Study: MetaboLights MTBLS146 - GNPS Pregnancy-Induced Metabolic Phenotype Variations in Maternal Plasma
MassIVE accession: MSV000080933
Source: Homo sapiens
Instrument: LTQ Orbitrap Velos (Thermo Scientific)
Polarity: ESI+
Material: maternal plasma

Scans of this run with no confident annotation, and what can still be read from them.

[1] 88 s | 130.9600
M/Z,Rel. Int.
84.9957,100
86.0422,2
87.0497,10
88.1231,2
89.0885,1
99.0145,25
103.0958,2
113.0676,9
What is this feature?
Likely inorganic or metal-containing ion. A better scan would help confirm this.

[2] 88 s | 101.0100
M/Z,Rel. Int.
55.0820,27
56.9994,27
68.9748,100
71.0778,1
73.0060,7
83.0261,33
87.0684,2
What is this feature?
Likely inorganic or metal-containing ion. A better scan would help confirm this.

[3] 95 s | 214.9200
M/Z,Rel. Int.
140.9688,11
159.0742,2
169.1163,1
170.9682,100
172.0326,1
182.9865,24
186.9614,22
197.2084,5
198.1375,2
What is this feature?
Likely inorganic or metal-containing ion. A better scan would help confirm this.
